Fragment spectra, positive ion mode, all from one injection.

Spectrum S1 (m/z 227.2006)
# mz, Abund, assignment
57.0703, 68, C4H9+
69.0701, 83, C5H9+
81.0700, 76, C6H9+
83.0856, 72, C6H11+
90.9767, 63, 
95.0856, 87, C7H11+
100.1122, 100, 
109.1013, 88, C8H13+
121.1013, 69, C9H13+
135.1169, 59, 
Assignment: C14H27O2+; most likely C14H26O2 as [M+H]+. No structure assigned. Retention 2.1 min.

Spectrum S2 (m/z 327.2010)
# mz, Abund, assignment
89.0597, 100, C4H9O2+
98.9842, 36, 
133.0860, 59, C6H13O3+
173.0546, 3, 
174.9922, 8, 
177.1122, 11, C8H17O4+
203.0652, 10, 
258.0924, 7, 
286.0859, 6, 
299.1187, 8, 
Assignment: Likely heptaethylene glycol, OCCOCCOCCOCCOCCOCCOCCO (C14H30O8, [M+H]+). A better scan would help confirm this. Retention 2.4 min.
Ranked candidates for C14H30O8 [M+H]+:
  heptaethylene glycol, OCCOCCOCCOCCOCCOCCOCCO, p=89%
  something else, p=11%

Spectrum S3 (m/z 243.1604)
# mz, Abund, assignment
81.0700, 89, C6H9+
95.0854, 96, C7H11+
109.1014, 54, C8H13+
113.0598, 80, C6H9O2+
123.0803, 68, C8H11O+
151.0736, 70, 
163.0729, 54, 
181.0835, 60, 
196.9323, 81, 
219.9482, 100, 
Assignment: C13H23O4+; most likely C13H22O4 as [M+H]+. No structure assigned. Retention 2.4 min.

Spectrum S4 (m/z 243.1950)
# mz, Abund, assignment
57.0703, 45, C4H9+
81.0699, 68, C6H9+
83.0857, 49, C6H11+
95.0856, 77, C7H11+
109.1013, 48, C8H13+
113.0598, 88, C6H9O2+
123.0807, 59, C8H11O+
151.0732, 59, 
196.9326, 67, 
219.9485, 100, 
Assignment: C14H27O3+; most likely C14H26O3 as [M+H]+. No structure assigned. Retention 2.3 min.

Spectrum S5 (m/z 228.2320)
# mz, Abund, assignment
57.0702, 13, C4H9+
69.0700, 13, C5H9+
81.0700, 15, C6H9+
83.0856, 12, C6H11+
95.0856, 18, C7H11+
109.1012, 17, C8H13+
147.1166, 9, 
163.9410, 9, 
175.1480, 9, 
228.2322, 100, C14H30NO+ (precursor)
Assignment: Best ion formula, uncertain: C14H30NO+. Retention 2.3 min.

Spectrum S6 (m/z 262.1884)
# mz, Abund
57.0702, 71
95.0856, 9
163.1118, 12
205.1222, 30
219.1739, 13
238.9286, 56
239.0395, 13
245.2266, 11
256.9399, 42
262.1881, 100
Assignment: Best ion formula, uncertain: C17H25O2+. What was isolated is the M+1 isotope of that ion. Retention 2.3 min.

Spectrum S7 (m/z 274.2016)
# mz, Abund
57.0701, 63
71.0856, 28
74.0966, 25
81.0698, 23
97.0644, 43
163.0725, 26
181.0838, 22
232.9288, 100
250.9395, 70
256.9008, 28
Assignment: Best ion formula, uncertain: C14H28NO4+. Another ion of the same compound would help confirm this. Retention 1.7 min.

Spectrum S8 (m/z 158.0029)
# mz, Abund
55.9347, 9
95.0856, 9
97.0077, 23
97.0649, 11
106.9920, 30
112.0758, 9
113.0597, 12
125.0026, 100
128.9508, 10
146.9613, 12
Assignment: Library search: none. Formula: undetermined. Retention 1.7 min.

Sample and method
Acquired on: Q Exactive
Study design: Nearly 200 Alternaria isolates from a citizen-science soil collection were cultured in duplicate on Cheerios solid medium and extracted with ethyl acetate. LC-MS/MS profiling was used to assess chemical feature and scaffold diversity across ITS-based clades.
Sample: method: C18 reverse phase, positive ESI, Q Exactive; run type: standard; extract: ethyl acetate; material: altertoxin II
Project: Chemical and Genetic Fungal Diversity
